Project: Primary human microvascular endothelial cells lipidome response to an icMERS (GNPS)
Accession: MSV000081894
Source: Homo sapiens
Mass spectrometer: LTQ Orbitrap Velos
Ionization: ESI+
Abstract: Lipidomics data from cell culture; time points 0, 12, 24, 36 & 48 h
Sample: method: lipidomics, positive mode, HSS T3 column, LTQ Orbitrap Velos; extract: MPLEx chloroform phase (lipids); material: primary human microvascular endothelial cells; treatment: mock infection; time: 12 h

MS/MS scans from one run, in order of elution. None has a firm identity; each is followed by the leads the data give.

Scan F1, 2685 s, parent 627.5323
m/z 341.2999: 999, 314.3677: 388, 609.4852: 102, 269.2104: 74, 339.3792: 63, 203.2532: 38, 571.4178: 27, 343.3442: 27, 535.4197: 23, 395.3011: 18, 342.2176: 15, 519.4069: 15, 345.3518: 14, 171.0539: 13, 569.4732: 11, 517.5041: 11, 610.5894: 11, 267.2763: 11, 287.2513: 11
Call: Best ion formula, uncertain: C41H71O4+. Some main peaks are unassigned, so the spectrum may be mixed.

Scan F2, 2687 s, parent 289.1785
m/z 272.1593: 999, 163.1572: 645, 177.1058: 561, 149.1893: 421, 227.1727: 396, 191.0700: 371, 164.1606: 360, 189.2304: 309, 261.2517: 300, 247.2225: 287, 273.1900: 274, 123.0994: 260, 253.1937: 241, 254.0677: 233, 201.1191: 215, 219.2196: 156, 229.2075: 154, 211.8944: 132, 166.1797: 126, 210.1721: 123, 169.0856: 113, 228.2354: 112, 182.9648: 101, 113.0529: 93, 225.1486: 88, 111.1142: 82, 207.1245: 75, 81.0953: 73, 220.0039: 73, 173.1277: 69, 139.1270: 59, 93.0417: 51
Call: Best ion formula, uncertain: C18H25O3+. This scan alone may not settle the call. Some main peaks are unassigned, so the spectrum may be mixed.

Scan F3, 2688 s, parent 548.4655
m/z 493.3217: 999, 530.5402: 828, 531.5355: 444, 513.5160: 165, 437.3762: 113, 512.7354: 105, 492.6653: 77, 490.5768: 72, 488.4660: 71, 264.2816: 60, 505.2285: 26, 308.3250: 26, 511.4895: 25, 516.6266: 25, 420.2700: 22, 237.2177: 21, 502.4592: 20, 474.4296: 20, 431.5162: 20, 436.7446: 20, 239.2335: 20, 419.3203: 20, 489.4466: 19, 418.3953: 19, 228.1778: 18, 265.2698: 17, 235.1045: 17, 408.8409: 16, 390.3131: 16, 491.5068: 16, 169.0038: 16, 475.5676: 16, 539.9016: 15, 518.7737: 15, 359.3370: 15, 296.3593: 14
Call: Best ion formula, uncertain: C34H62NO4+. This scan alone may not settle the call. Some main peaks are unassigned, so the spectrum may be mixed.

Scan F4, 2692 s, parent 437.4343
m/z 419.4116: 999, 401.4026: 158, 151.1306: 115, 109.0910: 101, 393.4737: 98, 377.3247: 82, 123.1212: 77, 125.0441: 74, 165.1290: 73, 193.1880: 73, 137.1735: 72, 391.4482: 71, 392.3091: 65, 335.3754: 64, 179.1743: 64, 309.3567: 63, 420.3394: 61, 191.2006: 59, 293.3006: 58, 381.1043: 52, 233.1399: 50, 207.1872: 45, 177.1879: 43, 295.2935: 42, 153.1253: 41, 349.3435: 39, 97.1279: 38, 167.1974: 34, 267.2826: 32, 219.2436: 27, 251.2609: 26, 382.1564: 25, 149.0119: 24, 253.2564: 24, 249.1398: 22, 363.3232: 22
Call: Composition C29H57O2+; not identified further. This scan alone may not settle the call. Some main peaks are unassigned, so the spectrum may be mixed.

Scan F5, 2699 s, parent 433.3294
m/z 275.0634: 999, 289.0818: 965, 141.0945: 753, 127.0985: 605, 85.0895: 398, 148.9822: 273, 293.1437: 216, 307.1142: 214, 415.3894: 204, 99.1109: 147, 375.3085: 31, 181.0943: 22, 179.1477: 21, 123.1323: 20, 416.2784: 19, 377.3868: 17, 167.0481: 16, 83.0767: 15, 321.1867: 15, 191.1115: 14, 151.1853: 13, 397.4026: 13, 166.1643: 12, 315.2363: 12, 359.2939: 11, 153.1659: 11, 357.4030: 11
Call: Composition C27H45O4+; not identified further. This scan alone may not settle the call. Some main peaks are unassigned, so the spectrum may be mixed.

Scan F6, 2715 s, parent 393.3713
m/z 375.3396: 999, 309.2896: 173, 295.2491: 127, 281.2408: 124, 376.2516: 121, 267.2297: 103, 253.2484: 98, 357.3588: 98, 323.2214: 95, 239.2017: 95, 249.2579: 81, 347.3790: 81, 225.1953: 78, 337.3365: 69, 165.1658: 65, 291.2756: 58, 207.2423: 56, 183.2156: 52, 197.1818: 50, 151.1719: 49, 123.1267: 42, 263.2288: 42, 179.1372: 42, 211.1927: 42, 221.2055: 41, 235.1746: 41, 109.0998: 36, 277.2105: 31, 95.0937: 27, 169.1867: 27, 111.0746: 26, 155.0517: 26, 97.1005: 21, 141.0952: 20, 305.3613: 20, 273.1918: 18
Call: Best ion formula, uncertain: C26H49O2+. This scan alone may not settle the call. Some main peaks are unassigned, so the spectrum may be mixed.

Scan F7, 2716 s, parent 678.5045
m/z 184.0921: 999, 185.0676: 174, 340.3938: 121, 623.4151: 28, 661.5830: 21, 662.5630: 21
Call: Best ion formula, uncertain: C36H73NO8P+. This scan alone may not settle the call. Some main peaks are unassigned, so the spectrum may be mixed.

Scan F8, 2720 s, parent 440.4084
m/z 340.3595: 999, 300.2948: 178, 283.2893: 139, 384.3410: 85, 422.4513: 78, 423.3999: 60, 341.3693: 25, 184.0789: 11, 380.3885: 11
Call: Composition C27H54NO3+; not identified further. This scan alone may not settle the call.

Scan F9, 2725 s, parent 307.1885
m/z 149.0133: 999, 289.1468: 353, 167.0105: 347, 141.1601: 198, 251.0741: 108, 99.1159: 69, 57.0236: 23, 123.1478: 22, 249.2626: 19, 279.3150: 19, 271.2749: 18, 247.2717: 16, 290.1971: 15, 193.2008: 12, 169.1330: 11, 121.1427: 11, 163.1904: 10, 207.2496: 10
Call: Composition C18H27O4+; not identified further. This scan alone may not settle the call. Some main peaks are unassigned, so the spectrum may be mixed.

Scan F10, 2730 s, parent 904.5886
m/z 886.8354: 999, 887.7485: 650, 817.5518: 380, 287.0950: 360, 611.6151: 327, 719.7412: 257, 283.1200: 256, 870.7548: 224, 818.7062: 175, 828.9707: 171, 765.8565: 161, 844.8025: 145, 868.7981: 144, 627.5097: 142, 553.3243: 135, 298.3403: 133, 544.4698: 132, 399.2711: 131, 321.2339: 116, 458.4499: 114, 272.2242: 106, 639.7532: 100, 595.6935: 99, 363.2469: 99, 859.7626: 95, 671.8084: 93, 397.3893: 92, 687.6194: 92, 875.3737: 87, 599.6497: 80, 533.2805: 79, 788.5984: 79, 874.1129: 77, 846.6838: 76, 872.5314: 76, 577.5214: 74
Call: Best ion formula, uncertain: C47H87NO13P+.

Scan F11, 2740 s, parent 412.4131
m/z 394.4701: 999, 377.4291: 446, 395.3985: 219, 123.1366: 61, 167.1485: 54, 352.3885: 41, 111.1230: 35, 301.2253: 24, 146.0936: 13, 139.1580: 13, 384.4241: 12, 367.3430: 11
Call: Best ion formula, uncertain: C26H54NO2+. Another ion of the same compound would help confirm this. Some main peaks are unassigned, so the spectrum may be mixed.

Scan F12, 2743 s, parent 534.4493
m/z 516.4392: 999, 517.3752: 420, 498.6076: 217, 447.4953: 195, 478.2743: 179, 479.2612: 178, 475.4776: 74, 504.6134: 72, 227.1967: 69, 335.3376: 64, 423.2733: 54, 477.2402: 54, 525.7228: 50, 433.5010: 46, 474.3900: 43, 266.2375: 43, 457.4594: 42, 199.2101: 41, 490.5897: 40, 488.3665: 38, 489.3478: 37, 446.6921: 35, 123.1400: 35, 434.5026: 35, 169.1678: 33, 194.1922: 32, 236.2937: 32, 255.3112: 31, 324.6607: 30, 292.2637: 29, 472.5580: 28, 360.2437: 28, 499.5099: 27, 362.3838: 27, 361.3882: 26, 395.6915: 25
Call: Best ion formula, uncertain: C33H60NO4+.

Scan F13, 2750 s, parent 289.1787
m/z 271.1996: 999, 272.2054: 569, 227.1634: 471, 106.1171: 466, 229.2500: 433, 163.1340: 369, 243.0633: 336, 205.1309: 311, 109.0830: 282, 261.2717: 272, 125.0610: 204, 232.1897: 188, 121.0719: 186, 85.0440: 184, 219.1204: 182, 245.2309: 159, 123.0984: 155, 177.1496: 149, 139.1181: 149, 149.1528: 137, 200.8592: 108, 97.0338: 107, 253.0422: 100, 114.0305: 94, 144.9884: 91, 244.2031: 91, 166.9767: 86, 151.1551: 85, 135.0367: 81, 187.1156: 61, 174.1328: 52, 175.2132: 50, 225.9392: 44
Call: Best ion formula, uncertain: C18H25O3+. This scan alone may not settle the call. Some main peaks are unassigned, so the spectrum may be mixed.

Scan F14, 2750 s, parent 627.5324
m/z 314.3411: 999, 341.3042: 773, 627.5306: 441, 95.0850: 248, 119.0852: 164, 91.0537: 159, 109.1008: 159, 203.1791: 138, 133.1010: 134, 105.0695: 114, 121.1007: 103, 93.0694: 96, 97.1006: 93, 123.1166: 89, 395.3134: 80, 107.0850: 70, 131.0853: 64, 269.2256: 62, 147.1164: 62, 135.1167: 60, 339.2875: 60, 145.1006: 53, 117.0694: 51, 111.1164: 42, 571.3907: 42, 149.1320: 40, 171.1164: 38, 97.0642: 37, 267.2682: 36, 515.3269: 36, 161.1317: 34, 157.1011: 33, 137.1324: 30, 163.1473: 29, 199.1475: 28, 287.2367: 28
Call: Composition C41H71O4+; not identified further. Likely class: Glycerolipids. Confidence 0.96.
Annotated peaks: 627.5306 C41H71O4+ precursor; 395.3134 C24H43O4+; 341.3042 C21H41O3+; 339.2875 C21H39O3+; 269.2256 C20H29+; 203.1791 C15H23+; 147.1164 C11H15+; 145.1006 C11H13+; 135.1167 C10H15+; 133.1010 C10H13+; 131.0853 C10H11+; 123.1166 C9H15+; 121.1007 C9H13+; 119.0852 C9H11+; 117.0694 C9H9+; 111.1164 C8H15+; 109.1008 C8H13+; 107.0850 C8H11+; 105.0695 C8H9+; 97.1006 C7H13+; 95.0850 C7H11+; 93.0694 C7H9+; 91.0537 C7H7+

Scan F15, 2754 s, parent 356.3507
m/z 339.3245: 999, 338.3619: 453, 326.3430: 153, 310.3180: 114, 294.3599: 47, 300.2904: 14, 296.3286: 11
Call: C22H46NO2+; most likely C22H42O2 as [M+NH4]+. No structure assigned. Confidence 0.74.
Annotated peaks: 339.3245 C22H43O2+ loss of NH3

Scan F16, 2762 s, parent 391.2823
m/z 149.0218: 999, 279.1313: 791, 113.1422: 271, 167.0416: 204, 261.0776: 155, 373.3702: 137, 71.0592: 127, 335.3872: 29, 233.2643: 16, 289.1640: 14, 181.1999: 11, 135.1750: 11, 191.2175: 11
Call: Composition C24H39O4+; not identified further. This scan alone may not settle the call. Some main peaks are unassigned, so the spectrum may be mixed.
